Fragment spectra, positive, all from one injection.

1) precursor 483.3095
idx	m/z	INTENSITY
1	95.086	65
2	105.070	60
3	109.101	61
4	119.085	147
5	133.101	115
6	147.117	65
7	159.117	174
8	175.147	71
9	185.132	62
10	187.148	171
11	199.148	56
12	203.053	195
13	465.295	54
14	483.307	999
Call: Best ion formula, uncertain: C28H44NaO5+. Another ion of the same compound would help confirm this. tR 314 s.
Peak assignments: 95.086 = C7H11+; 105.070 = C8H9+; 109.101 = C8H13+; 119.085 = C9H11+; 133.101 = C10H13+; 147.117 = C11H15+; 159.117 = C12H15+; 175.147 = C13H19+; 185.132 = C14H17+; 187.148 = C14H19+; 199.148 = C15H19+; 483.307 = C28H44NaO5+ (precursor)

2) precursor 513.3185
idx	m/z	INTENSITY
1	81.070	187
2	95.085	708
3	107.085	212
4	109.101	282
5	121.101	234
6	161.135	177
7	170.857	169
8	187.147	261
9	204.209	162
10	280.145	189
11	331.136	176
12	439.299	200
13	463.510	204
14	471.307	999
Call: C29H46NaO6+; most likely C29H46O6 as [M+Na]+. No structure assigned. A better scan would help confirm this. tR 317 s.
Peak assignments: 81.070 = C6H9+; 95.085 = C7H11+; 107.085 = C8H11+; 109.101 = C8H13+; 121.101 = C9H13+; 187.147 = C14H19+; 280.145 = C19H20O2+•; 471.307 = C27H44NaO5+
Candidates for C29H46O6 [M+Na]+, with the chance of each: C=C(C)C(CC(O)C(C)(O)C1CCC2C3=CC(=O)C4CC(O)C(O)CC4(C)C3CCC21C)C(C)O: 0.13; not listed: 0.87

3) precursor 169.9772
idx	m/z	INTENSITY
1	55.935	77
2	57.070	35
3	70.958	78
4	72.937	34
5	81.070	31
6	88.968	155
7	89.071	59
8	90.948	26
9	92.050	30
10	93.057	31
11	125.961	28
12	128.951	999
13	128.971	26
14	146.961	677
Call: Likely inorganic or metal-containing ion. tR 318 s.

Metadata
Organism or sample type: Mus musculus
MS platform: Q Exactive
This injection: extract: methanol-water (1:1); time: pre sleep deprivation; latitude and longitude as deposited: 42.06 N, 87.67 W; sleep: sleep deprivation; treatment: BBS (control); method: C18 reverse phase, positive mode, Q Exactive; material: stool; strain: C57BL/6N
Project: ONR Primary - Stool
Keywords: sleep, GNPS, ONR, Stool, Metabolomics
